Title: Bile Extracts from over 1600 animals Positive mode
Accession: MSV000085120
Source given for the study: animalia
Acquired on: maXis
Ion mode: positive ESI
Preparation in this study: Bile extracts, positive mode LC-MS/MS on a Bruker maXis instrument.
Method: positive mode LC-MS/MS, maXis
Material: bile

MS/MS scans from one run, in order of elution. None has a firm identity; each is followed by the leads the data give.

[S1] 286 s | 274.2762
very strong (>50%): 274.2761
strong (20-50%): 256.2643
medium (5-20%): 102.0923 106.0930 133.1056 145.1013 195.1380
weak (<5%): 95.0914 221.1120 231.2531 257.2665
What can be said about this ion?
The ion is C16H36NO2+.

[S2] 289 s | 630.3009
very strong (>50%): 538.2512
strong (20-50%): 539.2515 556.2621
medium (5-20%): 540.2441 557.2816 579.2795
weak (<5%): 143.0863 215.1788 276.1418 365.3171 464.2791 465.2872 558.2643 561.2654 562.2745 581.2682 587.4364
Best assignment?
Candidate ion formulas, none certain: C30H49NO11P+, score 0.12. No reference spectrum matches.

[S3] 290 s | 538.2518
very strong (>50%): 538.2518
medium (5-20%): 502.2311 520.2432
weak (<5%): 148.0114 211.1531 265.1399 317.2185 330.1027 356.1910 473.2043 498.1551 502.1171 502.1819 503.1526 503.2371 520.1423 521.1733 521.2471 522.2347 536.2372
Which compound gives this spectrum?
Losses from the precursor: H2O to 520.2432, 2 H2O to 502.2311. No confident formula. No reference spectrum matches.

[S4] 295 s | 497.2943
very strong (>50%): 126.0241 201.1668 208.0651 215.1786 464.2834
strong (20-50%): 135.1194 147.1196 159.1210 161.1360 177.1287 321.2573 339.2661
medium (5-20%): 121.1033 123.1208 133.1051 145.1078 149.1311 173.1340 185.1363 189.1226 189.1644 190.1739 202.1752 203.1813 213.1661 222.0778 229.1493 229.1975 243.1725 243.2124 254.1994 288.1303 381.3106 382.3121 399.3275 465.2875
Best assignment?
Tentative composition C27H45O6S+. A better scan would help confirm this. (p = 0.90).
Fragment ions: m/z 399.3275 C27H43O2+; m/z 339.2661 C24H35O+; m/z 243.1725 C17H23O+; m/z 229.1975 C14H29S+; m/z 215.1786 C16H23+; m/z 213.1661 C13H25S+; m/z 201.1668 C12H25S+; m/z 189.1644 C14H21+; m/z 185.1363 C11H21S+; m/z 161.1360 C9H21S+; m/z 159.1210 C9H19S+; m/z 149.1311 C11H17+; m/z 147.1196 C8H19S+; m/z 133.1051 C7H17S+

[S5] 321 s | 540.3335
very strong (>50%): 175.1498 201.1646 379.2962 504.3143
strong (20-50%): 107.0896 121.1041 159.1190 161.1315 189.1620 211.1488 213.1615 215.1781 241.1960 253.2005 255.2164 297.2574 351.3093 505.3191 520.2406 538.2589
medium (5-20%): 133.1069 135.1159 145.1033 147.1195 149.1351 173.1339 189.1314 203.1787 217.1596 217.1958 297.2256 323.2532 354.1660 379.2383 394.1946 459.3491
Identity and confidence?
The ion is C29H50NO6S+. A better scan would help confirm this. (p = 0.91).
Fragment ions: m/z 504.3143 C29H46NO4S+; m/z 459.3491 C29H47O4+; m/z 379.2962 C27H39O+; m/z 351.3093 C23H43S+; m/z 297.2256 C18H33OS+; m/z 255.2164 C16H31S+; m/z 253.2005 C16H29S+; m/z 215.1781 C16H23+; m/z 213.1615 C16H21+; m/z 203.1787 C15H23+; m/z 189.1620 C14H21+; m/z 189.1314 C10H21OS+; m/z 161.1315 C12H17+; m/z 159.1190 C9H19S+; m/z 147.1195 C8H19S+; m/z 145.1033 C8H17S+; m/z 135.1159 C10H15+

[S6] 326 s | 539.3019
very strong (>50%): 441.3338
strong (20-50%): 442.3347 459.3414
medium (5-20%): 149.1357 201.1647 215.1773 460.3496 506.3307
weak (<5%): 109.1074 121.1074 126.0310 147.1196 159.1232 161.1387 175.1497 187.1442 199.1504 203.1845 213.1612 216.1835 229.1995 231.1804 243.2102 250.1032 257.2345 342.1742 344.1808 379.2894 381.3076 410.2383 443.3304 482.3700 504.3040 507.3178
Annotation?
Likely formula C27H48O7S ([M+Na]+, ion C27H48NaO7S+). Likely class: Steroids and steroid derivatives. (p = 0.86).
Fragment ions: m/z 459.3414 C27H48NaO4+; m/z 441.3338 C27H46NaO3+

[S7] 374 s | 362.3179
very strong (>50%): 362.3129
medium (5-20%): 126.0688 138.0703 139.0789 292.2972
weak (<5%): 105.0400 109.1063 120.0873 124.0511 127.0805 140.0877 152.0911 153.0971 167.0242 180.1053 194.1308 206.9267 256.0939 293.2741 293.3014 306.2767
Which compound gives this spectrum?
Tentative composition C20H41N3NaO+. Another ion of the same compound would help confirm this.

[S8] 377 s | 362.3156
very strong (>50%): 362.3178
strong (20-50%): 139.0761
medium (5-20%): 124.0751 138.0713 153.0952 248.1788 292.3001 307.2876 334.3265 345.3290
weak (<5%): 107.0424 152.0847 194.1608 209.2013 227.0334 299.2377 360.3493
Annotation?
Tentative composition C20H41N3NaO+. Another ion of the same compound would help confirm this.

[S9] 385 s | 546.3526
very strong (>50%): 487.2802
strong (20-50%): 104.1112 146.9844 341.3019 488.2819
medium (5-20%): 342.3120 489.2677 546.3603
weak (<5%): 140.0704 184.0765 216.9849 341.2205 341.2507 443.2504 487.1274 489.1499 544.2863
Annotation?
Tentatively the lipid LPC 18:0 (C26H54NO7P, [M+Na]+). (p = 0.53).
Fragment ions: m/z 487.2802 C23H45NaO7P+; m/z 341.3019 C21H41O3+; m/z 146.9844 C4H4O4P+

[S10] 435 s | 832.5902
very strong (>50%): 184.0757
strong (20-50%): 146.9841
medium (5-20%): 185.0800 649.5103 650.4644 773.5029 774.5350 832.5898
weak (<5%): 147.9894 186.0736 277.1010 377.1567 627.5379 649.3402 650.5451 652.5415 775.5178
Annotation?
Tentative composition C46H84NNaO8P+. (p = 0.61).
Fragment ions: m/z 832.5898 C46H84NNaO8P+ (precursor); m/z 773.5029 C43H75NaO8P+; m/z 184.0757 C12H10NO+; m/z 146.9841 C4H4O4P+

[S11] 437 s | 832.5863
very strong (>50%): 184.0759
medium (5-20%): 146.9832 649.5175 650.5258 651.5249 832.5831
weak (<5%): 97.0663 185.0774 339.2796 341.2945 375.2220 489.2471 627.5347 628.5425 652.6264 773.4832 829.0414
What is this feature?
Tentative composition C46H84NNaO8P+. Likely class: Glycerophospholipids. (p = 0.61).
Fragment ions: m/z 832.5831 C46H84NNaO8P+ (precursor); m/z 184.0759 C12H10NO+

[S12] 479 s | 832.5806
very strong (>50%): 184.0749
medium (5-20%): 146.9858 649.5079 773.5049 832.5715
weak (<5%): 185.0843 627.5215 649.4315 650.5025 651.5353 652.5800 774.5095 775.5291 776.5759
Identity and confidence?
Tentative composition C46H84NNaO8P+. (p = 0.61).
Fragment ions: m/z 832.5715 C46H84NNaO8P+ (precursor); m/z 773.5049 C43H75NaO8P+

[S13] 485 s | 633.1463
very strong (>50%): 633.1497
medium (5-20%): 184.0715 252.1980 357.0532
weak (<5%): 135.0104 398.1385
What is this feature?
Likely siloxane background ion. A better scan would help confirm this. (p = 0.93)

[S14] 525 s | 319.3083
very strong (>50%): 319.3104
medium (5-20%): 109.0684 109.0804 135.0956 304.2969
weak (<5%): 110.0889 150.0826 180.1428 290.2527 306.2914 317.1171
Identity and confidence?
Tentative composition C21H39N2+. A better scan would help confirm this.

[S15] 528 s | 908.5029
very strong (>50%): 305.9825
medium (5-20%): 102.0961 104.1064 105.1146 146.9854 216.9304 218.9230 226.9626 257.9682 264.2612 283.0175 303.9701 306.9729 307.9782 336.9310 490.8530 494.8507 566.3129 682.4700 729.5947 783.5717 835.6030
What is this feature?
Low-mass fragments fit 105.1146 C3H13N4+, 104.1064 C5H14NO+. No confident formula. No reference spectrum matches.

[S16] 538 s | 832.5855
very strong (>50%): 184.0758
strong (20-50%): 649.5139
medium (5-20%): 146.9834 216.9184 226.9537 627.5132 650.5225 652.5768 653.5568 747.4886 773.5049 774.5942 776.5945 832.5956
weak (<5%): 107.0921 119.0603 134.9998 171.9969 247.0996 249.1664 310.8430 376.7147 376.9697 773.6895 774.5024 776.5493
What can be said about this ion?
Likely formula C48H82NO8P ([M+H]+, ion C48H83NO8P+). (p = 0.84).
Fragment ions: m/z 776.5493 C45H79NO7P+; m/z 774.5024 C44H73NO8P+; m/z 773.5049 C45H74O8P+; m/z 747.4886 C43H72O8P+; m/z 249.1664 C12H25O5+; m/z 184.0758 C12H10NO+; m/z 146.9834 C4H4O4P+
